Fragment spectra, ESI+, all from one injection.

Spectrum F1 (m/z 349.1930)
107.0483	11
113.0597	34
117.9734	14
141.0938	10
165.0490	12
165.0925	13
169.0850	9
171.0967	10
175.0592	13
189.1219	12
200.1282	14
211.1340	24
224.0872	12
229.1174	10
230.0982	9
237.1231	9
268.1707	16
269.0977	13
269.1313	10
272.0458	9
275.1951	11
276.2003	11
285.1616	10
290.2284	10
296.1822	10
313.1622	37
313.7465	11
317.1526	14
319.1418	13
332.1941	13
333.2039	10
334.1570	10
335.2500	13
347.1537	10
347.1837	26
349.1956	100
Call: Mass differences fit C2H2O3 to 275.1951. It comes off at 217 s.

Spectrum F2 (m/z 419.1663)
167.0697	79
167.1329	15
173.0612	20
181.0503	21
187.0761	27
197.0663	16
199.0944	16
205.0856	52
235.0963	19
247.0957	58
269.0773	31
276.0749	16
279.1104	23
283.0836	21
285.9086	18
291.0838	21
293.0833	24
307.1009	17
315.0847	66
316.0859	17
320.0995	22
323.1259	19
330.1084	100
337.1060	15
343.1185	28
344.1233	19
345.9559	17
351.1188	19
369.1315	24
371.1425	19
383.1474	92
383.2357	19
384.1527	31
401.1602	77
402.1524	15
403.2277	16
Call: [M+H]+ of C22H26O8; a weak lead is syringaresinol, COc1cc(C2OCC3C(c4cc(OC)c(O)c(OC)c4)OCC23)cc(OC)c1O or something close to it. It comes off at 219 s.
Fragment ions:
167.0697 = C9H11O3+
173.0612 = C11H9O2+
181.0503 = C9H9O4+
187.0761 = C12H11O2+
197.0663 = C6H13O7+
199.0944 = C10H15O4+
205.0856 = C12H13O3+
235.0963 = C13H15O4+
247.0957 = C14H15O4+
279.1104 = C11H19O8+
283.0836 = C13H15O7+
291.0838 = C15H15O6+
315.0847 = C17H15O6+
323.1259 = C20H19O4+
337.1060 = C20H17O5+
343.1185 = C19H19O6+
351.1188 = C21H19O5+
369.1315 = C21H21O6+
383.1474 = C22H23O6+
401.1602 = C22H25O7+
Structure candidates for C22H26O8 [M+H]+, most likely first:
syringaresinol, COc1cc(C2OCC3C(c4cc(OC)c(O)c(OC)c4)OCC23)cc(OC)c1O (0.22)
not listed (0.78)

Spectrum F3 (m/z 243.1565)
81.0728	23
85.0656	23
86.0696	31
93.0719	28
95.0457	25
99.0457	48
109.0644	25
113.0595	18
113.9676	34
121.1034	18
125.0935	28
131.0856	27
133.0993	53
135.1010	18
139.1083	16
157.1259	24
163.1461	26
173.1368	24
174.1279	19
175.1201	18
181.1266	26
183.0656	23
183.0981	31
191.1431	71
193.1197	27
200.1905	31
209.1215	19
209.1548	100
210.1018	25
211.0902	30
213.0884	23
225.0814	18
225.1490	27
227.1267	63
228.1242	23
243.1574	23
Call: Tentative composition C13H23O4+. A better scan would help confirm this. Much of the strong signal is not assigned to this ion. It comes off at 221 s.

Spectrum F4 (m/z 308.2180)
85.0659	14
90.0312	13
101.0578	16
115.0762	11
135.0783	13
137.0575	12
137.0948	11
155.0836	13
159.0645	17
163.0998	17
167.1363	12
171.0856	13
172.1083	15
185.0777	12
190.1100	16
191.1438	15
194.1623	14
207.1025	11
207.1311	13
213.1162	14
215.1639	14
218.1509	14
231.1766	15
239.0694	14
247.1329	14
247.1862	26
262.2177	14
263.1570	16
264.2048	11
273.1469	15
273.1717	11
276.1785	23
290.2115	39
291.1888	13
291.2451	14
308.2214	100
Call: Tentative composition C18H30NO3+. A better scan would help confirm this. It comes off at 223 s.

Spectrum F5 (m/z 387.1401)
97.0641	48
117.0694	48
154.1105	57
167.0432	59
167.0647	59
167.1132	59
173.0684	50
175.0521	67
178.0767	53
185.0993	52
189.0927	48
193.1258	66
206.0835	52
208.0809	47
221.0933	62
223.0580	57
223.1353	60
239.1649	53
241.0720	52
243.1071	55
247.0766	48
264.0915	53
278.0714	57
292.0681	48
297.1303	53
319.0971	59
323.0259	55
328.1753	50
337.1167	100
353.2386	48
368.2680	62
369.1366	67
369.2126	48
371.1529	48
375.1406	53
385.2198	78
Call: Tentative composition C21H23O7+. A better scan would help confirm this. Much of the strong signal is not assigned to this ion. It comes off at 223 s.

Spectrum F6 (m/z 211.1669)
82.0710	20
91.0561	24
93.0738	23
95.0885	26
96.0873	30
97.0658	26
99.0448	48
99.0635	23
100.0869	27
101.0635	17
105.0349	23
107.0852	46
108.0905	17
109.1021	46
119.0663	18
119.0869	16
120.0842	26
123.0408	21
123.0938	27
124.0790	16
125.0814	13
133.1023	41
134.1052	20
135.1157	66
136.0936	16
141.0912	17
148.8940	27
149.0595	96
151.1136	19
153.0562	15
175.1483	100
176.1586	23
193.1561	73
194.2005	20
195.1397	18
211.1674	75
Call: The ion is C13H23O2+. A better scan would help confirm this. It comes off at 232 s.

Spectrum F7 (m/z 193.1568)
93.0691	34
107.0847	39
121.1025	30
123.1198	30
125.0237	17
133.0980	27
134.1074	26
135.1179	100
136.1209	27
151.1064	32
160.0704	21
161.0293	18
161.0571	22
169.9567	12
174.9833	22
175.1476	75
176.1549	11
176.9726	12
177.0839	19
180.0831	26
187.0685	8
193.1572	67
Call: Ion C13H21O+, likely [M+H]+ of C13H20O; structure open. A better scan would help confirm this. It comes off at 234 s.
Fragment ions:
93.0691 = C7H9+
107.0847 = C8H11+
121.1025 = C9H13+
135.1179 = C10H15+
175.1476 = C13H19+
193.1572 = precursor
Structure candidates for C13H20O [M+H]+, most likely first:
Ionone, CC(=O)C=CC1C(C)=CCCC1(C)C (0.09)
1-(3-methyl-6-prop-1-en-2-ylcyclohex-2-en-1-yl)propan-2-one, C=C(C)C1CCC(C)=CC1CC(C)=O (0.05)
pseudoionone, CC(=O)C=CC=C(C)CCC=C(C)C (0.03)
not listed (0.83)

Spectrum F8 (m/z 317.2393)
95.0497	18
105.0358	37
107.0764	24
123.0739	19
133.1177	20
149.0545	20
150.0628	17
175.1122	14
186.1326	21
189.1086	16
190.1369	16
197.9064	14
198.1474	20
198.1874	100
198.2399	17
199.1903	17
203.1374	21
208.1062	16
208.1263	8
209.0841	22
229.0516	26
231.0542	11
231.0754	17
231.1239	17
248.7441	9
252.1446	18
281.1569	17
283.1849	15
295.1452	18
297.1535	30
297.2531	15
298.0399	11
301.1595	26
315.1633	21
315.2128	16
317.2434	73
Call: Tentative composition C16H33N2O4+. A better scan would help confirm this. Much of the strong signal is not assigned to this ion. It comes off at 235 s.

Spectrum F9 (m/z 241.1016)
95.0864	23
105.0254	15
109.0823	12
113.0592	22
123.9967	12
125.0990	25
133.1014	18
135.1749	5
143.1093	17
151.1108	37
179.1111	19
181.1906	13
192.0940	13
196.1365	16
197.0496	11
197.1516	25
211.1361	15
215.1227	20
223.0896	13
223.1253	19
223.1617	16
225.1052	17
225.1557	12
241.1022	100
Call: Mass differences fit H2O to 223.0896. Low-mass fragments fit 95.0864 C7H11+. It comes off at 294 s.

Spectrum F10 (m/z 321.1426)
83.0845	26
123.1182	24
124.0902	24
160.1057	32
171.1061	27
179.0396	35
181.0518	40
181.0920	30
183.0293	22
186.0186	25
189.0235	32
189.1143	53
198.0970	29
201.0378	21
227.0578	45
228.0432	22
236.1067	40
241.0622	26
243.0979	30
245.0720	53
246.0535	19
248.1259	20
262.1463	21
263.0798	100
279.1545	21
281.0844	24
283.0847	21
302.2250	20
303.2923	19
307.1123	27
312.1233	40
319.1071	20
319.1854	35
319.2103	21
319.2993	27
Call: Mass differences fit C6H6 to 243.0979. Low-mass fragments fit 123.1182 C9H15+, 83.0845 C6H11+. It comes off at 313 s.

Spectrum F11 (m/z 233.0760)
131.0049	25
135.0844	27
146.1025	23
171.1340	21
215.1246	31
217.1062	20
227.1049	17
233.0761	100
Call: Tentative composition C11H14NaO4+. Another ion of the same compound would help confirm this. Much of the strong signal is not assigned to this ion. It comes off at 317 s.

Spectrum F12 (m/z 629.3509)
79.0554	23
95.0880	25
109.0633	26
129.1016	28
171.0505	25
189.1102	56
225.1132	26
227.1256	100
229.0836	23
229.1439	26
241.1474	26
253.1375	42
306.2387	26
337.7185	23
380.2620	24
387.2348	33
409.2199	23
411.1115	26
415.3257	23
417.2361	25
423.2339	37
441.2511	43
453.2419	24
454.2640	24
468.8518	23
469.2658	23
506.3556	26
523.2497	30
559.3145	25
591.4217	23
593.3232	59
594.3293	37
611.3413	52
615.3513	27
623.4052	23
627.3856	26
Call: Mass differences fit H2O to 611.3413. Low-mass fragments fit 79.0554 C6H7+. It comes off at 330 s.

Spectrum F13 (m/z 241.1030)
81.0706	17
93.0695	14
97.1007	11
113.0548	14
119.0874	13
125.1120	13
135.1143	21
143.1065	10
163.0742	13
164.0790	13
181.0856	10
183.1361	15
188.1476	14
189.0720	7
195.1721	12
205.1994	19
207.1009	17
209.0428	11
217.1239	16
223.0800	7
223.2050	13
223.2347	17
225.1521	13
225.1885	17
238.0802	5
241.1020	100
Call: Low-mass fragments fit 97.1007 C7H13+, 81.0706 C6H9+. It comes off at 330 s.

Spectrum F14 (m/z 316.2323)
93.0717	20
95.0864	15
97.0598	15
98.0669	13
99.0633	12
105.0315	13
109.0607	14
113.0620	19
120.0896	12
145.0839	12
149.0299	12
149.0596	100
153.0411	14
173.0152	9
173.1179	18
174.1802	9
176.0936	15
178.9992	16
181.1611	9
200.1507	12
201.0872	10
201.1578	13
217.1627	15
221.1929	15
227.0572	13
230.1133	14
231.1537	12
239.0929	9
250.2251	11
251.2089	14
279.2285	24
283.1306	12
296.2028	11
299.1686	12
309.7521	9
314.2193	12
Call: Low-mass fragments fit 95.0864 C7H11+, 93.0717 C7H9+. It comes off at 333 s.

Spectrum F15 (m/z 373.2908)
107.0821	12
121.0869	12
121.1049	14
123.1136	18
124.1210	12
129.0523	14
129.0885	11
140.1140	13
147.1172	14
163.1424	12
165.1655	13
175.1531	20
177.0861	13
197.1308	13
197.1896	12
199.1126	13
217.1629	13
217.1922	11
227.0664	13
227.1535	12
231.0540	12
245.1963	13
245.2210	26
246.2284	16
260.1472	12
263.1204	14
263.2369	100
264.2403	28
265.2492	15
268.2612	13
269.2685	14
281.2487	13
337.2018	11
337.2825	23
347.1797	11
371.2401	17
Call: Low-mass fragments fit 165.1655 C12H21+, 163.1424 C7H19N2O2+. It comes off at 342 s.

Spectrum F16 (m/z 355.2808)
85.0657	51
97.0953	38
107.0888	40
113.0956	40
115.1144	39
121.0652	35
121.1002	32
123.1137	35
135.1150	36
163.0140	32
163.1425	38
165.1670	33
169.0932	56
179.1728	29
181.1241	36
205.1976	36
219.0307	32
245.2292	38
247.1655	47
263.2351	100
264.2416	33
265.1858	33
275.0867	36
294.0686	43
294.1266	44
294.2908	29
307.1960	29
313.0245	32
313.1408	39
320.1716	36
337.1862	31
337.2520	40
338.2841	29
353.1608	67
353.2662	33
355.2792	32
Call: Tentative composition C21H39O4+. A better scan would help confirm this. Much of the strong signal is not assigned to this ion. It comes off at 343 s.

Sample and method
Organism: Homo sapiens
Mass spectrometer: maXis
Study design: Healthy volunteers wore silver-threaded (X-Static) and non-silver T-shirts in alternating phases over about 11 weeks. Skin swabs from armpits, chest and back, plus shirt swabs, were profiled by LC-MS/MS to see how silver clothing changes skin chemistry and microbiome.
This injection: time: Week 3; method: reverse phase C18, positive ESI, Maxis Impact II; material: skin swab, lower back; clinical group: healthy
Title: Lululemon clothes study
